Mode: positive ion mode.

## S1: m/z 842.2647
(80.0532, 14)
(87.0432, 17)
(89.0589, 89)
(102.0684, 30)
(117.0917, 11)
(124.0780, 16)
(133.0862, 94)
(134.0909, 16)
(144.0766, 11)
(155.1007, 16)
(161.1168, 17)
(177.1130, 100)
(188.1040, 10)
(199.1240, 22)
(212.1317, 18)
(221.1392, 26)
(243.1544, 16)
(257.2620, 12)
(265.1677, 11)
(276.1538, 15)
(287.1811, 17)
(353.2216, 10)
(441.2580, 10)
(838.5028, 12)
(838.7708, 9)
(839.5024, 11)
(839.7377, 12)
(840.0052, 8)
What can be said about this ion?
Small ions: 161.1168 C8H17O3+, 144.0766 C5H10N3O2+. RT 271 s.

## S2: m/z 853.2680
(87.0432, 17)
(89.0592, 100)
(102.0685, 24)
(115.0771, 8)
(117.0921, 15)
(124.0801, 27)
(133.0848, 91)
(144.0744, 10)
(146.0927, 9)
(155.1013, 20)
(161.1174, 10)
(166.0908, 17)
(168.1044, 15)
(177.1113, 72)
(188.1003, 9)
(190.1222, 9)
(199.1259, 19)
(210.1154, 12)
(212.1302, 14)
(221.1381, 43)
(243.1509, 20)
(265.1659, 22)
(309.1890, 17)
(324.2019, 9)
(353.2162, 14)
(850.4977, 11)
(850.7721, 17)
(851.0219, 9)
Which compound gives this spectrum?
Small ions: 89.0592 C4H9O2+. RT 271 s.

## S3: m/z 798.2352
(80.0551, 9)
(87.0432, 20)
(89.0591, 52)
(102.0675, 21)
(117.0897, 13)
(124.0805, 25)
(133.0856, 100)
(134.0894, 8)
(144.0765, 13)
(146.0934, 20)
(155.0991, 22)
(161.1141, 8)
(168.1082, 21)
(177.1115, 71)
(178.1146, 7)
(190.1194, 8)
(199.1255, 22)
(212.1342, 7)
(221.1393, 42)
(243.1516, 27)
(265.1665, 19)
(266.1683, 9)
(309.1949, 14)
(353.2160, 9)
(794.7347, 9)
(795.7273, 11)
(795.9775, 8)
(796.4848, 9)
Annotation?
Small ions: 144.0765 C5H10N3O2+, 133.0856 C6H13O3+, 89.0591 C4H9O2+. RT 268 s.

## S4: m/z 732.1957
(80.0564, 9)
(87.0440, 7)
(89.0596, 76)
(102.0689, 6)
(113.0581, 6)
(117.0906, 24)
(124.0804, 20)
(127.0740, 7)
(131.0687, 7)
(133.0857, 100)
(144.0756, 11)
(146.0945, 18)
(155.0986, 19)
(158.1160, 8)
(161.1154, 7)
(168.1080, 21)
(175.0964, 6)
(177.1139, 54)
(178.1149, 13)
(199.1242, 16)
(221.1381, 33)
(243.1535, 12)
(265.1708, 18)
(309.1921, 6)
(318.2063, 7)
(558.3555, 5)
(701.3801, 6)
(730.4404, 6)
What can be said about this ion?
Small ions: 133.0857 C6H13O3+, 117.0906 C6H13O2+, 89.0596 C4H9O2+, 87.0440 C4H7O2+. RT 266 s.

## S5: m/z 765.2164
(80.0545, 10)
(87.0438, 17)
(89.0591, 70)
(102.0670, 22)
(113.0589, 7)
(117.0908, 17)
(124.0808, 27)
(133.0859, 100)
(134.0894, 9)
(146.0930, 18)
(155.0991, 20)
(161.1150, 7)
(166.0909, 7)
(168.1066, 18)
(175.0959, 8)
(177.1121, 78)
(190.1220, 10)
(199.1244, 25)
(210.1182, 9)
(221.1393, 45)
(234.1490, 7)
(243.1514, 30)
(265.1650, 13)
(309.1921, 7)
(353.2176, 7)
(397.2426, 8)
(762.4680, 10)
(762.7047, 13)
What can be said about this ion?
Small ions: 133.0859 C6H13O3+, 117.0908 C6H13O2+, 113.0589 C6H9O2+, 89.0591 C4H9O2+, 87.0438 C4H7O2+. RT 267 s.

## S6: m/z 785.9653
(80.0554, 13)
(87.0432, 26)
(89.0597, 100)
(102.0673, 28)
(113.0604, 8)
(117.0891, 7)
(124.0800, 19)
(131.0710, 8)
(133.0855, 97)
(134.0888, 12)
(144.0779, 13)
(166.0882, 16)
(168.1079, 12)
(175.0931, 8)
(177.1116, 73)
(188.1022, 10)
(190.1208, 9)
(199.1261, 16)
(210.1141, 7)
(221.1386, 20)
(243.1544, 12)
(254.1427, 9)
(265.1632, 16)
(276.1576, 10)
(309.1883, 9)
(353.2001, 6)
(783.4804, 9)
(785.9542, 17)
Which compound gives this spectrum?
Small ions: 133.0855 C6H13O3+, 89.0597 C4H9O2+. RT 267 s.

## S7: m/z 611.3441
(87.0446, 11) (C4H7O2+)
(89.0588, 100)
(102.0668, 16) (C3H8N3O+)
(124.0806, 26)
(131.0696, 10) (C6H11O3+)
(133.0853, 97)
(144.0778, 29)
(146.0956, 23) (C10H12N+)
(150.0904, 10) (C9H12NO+)
(155.1000, 13)
(166.0901, 41)
(168.1033, 41)
(177.1117, 67)
(188.1035, 34)
(193.1112, 9)
(199.1265, 9)
(210.1172, 18)
(221.1367, 25)
(232.1316, 12) (C12H16N4O+•)
(243.1497, 9)
(254.1421, 20)
(265.1620, 11)
(275.1742, 10) (C16H23N2O2+)
(276.1530, 11)
(293.1857, 38) (C16H25N2O3+)
(298.1697, 8)
(569.3190, 8) (C32H45N2O7+)
(611.3422, 31) (C33H47N4O7+ (precursor))
What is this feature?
C33H47N4O7+; most likely C33H46N4O7 as [M+H]+. No structure assigned. A better scan would help confirm this. Estimated probability 0.77. RT 265 s.

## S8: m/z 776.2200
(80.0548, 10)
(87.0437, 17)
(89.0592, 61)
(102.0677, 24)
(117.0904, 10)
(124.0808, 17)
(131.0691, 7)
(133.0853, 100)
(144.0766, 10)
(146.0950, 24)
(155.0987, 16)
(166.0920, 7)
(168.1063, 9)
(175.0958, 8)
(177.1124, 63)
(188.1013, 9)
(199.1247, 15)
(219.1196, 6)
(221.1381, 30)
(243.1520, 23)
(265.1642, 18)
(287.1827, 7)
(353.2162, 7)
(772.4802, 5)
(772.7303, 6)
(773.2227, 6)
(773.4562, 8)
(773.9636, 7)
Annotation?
Small ions: 144.0766 C5H10N3O2+, 133.0853 C6H13O3+, 117.0904 C6H13O2+, 89.0592 C4H9O2+, 87.0437 C4H7O2+. RT 267 s.

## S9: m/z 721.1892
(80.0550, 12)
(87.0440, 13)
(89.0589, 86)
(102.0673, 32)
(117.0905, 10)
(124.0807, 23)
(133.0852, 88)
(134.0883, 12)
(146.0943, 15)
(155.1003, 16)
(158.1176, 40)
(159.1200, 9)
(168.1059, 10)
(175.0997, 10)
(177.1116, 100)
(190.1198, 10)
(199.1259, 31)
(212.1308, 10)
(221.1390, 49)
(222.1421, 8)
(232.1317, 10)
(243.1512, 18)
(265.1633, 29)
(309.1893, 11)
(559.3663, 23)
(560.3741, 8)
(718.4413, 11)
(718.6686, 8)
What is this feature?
Small ions: 158.1176 C8H16NO2+, 133.0852 C6H13O3+, 117.0905 C6H13O2+, 87.0440 C4H7O2+. RT 264 s.

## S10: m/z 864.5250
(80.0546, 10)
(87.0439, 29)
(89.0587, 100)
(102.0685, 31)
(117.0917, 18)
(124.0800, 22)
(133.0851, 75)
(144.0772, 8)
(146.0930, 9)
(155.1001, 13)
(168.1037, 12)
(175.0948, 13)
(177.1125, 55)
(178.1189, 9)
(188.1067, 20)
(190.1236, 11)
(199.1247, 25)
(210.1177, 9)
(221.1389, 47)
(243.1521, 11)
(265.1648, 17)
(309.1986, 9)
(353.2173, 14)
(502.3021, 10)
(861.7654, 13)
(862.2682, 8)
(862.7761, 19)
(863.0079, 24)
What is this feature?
Small ions: 133.0851 C6H13O3+, 87.0439 C4H7O2+. RT 271 s.

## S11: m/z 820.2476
(87.0439, 21) (C4H7O2+)
(89.0589, 79) (C4H9O2+)
(102.0669, 17)
(113.0592, 11) (C6H9O2+)
(117.0906, 20) (C6H13O2+)
(124.0817, 21)
(131.0688, 10)
(133.0859, 100) (C6H13O3+)
(146.0914, 12)
(155.1003, 10)
(166.0875, 7)
(168.1076, 11)
(175.0962, 10) (C8H15O4+)
(177.1114, 82) (C8H17O4+)
(178.1154, 8)
(188.1048, 8)
(199.1250, 26)
(212.1348, 14)
(221.1394, 31)
(234.1423, 7)
(243.1530, 20)
(254.1435, 8)
(265.1645, 32) (C12H25O6+)
(287.1757, 11)
(353.2144, 7)
(502.2953, 8)
(816.5031, 10)
(817.7371, 8)
Identity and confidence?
Tentative composition C34H46NO22+. A better scan would help confirm this. Estimated probability 0.58. RT 269 s.

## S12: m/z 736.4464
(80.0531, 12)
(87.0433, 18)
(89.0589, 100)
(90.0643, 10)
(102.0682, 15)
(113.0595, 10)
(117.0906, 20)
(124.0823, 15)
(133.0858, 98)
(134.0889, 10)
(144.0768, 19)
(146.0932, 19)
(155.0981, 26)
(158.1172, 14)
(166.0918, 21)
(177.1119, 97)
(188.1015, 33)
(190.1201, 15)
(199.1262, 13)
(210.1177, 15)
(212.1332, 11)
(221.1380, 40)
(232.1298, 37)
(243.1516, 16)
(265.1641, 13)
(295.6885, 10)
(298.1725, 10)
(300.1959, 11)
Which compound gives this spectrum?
Small ions: 158.1172 C8H16NO2+, 144.0768 C5H10N3O2+, 133.0858 C6H13O3+, 117.0906 C6H13O2+, 113.0595 C6H9O2+. RT 265 s.

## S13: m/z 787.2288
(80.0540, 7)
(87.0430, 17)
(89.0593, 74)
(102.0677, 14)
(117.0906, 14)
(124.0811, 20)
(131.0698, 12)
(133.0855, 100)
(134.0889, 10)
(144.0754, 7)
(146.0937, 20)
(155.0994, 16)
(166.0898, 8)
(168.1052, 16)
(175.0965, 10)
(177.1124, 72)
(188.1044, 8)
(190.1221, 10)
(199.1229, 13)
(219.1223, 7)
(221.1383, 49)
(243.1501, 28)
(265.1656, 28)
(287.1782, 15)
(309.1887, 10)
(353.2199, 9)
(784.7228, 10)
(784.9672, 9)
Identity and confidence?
Small ions: 133.0855 C6H13O3+, 131.0698 C6H11O3+, 117.0906 C6H13O2+, 89.0593 C4H9O2+. RT 267 s.

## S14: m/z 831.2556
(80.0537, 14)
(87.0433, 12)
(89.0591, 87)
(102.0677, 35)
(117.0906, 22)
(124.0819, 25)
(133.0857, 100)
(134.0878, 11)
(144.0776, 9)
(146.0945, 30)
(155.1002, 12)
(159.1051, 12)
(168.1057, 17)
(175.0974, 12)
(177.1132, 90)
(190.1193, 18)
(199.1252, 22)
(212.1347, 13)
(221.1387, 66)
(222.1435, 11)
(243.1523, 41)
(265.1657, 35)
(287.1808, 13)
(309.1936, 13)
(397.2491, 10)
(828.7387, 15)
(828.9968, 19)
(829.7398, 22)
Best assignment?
Small ions: 133.0857 C6H13O3+, 117.0906 C6H13O2+, 89.0591 C4H9O2+, 87.0433 C4H7O2+. RT 270 s.

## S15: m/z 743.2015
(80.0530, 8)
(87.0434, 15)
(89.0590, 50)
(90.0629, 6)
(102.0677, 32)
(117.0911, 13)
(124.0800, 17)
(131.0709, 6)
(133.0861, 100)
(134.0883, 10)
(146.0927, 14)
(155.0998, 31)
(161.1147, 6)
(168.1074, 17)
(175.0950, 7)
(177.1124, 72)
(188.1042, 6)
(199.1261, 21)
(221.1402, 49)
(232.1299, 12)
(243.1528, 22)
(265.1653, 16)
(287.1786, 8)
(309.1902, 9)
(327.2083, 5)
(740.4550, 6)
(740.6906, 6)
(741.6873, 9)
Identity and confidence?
Small ions: 133.0861 C6H13O3+, 117.0911 C6H13O2+, 89.0590 C4H9O2+, 87.0434 C4H7O2+. RT 266 s.

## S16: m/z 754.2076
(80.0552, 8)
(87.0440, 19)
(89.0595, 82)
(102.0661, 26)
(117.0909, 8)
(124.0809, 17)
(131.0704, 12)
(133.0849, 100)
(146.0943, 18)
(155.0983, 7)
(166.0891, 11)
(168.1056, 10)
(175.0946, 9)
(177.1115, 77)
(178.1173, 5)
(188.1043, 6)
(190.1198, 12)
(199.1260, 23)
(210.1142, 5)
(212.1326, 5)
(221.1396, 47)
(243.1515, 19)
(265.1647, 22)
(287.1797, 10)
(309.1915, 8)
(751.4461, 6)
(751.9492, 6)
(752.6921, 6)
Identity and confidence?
Small ions: 117.0909 C6H13O2+, 102.0661 C3H8N3O+, 89.0595 C4H9O2+, 87.0440 C4H7O2+. RT 266 s.

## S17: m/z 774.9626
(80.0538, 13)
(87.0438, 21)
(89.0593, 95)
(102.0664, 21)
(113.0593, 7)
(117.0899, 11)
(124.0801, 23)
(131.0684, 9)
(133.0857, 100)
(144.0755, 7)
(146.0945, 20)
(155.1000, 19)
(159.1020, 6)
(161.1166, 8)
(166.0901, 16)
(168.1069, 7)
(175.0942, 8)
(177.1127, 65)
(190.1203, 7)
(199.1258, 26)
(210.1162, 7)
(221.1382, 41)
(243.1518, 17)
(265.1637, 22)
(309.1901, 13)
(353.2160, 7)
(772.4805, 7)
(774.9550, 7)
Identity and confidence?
Small ions: 161.1166 C8H17O3+, 133.0857 C6H13O3+, 113.0593 C6H9O2+, 102.0664 C3H8N3O+, 89.0593 C4H9O2+, 87.0438 C4H7O2+. RT 267 s.

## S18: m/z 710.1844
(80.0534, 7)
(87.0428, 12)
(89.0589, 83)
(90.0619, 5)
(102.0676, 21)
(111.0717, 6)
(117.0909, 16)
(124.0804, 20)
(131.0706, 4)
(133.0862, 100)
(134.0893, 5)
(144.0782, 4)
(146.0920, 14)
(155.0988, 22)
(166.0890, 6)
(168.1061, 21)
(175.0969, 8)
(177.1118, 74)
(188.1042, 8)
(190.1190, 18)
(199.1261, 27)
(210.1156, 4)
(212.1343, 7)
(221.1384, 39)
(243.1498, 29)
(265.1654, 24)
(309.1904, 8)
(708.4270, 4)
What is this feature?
Small ions: 146.0920 C5H12N3O2+, 117.0909 C6H13O2+. RT 264 s.

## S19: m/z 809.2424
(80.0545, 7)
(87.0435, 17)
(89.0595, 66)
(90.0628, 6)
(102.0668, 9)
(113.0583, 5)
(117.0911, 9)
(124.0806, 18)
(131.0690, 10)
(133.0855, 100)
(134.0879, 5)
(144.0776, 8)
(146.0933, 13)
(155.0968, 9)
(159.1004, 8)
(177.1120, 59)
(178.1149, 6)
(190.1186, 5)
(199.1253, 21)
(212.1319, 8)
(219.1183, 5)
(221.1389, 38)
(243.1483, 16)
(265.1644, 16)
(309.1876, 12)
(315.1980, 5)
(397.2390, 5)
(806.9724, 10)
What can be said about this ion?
Small ions: 133.0855 C6H13O3+, 117.0911 C6H13O2+, 89.0595 C4H9O2+, 87.0435 C4H7O2+. RT 268 s.

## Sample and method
Sample origin: Homo sapiens
Acquired on: maXis
Study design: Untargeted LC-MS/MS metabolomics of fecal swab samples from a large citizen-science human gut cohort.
This injection: material: feces; clinical group: unhealthy (not otherwise specified); extract: 90% ethanol, resuspended in 50% methanol
Dataset: AmericanGut3K dataset
